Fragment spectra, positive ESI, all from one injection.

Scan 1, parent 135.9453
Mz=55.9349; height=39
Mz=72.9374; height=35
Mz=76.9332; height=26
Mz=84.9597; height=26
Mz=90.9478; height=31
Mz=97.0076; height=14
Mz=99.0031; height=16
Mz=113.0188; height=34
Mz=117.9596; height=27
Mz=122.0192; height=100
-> Likely inorganic or metal-containing ion. Retention 20 s.

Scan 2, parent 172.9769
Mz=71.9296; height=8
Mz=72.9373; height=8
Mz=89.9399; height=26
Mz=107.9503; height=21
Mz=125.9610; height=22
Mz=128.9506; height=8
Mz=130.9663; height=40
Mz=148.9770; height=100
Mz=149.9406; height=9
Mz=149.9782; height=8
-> Likely inorganic or metal-containing ion. Retention 17 s.

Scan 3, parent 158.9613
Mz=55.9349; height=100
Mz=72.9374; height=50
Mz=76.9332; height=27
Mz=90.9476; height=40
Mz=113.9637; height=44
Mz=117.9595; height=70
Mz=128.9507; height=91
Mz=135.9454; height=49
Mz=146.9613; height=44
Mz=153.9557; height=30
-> Likely inorganic or metal-containing ion. Retention 33 s.

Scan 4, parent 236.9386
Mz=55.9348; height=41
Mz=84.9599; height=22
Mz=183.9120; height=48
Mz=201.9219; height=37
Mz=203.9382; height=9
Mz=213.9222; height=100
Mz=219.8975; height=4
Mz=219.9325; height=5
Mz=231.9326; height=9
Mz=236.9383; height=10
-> Likely inorganic or metal-containing ion. Retention 14 s.

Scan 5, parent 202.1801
Mz=62.0605; height=17; ion=C2H8NO+
Mz=68.9442; height=3
Mz=98.0771; height=3
Mz=102.0591; height=3
Mz=102.0913; height=52; ion=C5H12NO+
Mz=183.9116; height=6
Mz=188.8351; height=3
Mz=202.1799; height=100; ion=C11H24NO2+ precursor
-> Likely 4-Hydroxy-1-(2-hydroxyethyl)-2,2,6,6-tetramethylpiperidine, CC1(C)CC(O)CC(C)(C)N1CCO (C11H23NO2, [M+H]+). Retention 19 s.
Structure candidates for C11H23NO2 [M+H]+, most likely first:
4-Hydroxy-1-(2-hydroxyethyl)-2,2,6,6-tetramethylpiperidine, CC1(C)CC(O)CC(C)(C)N1CCO (75%)
something else (25%)

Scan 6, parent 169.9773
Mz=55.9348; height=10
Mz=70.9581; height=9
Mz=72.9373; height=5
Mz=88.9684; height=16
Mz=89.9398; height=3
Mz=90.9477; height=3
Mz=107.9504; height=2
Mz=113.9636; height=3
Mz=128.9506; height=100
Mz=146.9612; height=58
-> Likely inorganic or metal-containing ion. Retention 15 s.

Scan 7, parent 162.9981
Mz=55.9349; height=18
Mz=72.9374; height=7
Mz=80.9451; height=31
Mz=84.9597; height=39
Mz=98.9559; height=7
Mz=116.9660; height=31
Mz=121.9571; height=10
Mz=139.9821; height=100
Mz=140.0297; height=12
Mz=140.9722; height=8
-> Likely inorganic or metal-containing ion. Retention 31 s.

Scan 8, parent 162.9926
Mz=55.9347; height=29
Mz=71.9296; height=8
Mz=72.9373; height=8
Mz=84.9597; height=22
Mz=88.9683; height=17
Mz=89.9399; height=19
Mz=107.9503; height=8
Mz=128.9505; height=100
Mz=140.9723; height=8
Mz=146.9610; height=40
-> Likely inorganic or metal-containing ion. Retention 23 s.

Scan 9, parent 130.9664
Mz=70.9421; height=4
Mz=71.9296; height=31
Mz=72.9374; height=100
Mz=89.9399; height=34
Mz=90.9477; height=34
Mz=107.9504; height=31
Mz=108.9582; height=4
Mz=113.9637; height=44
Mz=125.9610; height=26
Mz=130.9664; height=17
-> Likely inorganic or metal-containing ion. Retention 33 s.

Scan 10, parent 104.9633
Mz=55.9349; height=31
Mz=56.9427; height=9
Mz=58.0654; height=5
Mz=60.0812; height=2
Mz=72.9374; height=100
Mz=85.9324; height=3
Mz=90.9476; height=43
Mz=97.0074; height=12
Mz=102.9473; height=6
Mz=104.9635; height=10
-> Likely inorganic or metal-containing ion. Retention 18 s.

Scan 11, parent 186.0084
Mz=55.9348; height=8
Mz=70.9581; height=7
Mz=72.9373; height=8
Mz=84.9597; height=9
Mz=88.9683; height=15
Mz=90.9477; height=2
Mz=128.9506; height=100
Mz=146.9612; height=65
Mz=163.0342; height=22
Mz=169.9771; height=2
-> Likely inorganic or metal-containing ion. Retention 18 s.

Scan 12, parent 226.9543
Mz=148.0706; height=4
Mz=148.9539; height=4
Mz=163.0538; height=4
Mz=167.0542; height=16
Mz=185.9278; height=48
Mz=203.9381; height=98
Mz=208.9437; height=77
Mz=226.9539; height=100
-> Likely inorganic or metal-containing ion. Retention 15 s.

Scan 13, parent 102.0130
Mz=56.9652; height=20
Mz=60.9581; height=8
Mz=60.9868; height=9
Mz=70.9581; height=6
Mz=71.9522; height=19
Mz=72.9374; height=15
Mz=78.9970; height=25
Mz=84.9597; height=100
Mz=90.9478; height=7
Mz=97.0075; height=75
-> Likely inorganic or metal-containing ion. Retention 20 s.

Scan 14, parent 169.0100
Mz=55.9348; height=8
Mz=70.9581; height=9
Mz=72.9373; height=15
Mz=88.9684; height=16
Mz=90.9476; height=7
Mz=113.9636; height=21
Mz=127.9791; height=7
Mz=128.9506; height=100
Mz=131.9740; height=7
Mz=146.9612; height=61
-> Likely inorganic or metal-containing ion. Retention 17 s.

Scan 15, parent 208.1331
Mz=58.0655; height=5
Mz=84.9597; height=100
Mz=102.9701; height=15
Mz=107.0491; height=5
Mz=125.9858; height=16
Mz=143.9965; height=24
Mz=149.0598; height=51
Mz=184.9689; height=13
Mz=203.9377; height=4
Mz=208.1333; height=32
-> Best ion formula, uncertain: C12H18NO2+. Some main peaks are unassigned, so the spectrum may be mixed. Retention 16 s.

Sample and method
Instrument: Q Exactive
Run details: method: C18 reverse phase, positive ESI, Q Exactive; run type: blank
Project: ABX 3D Mouse Plates 17-21
Accession: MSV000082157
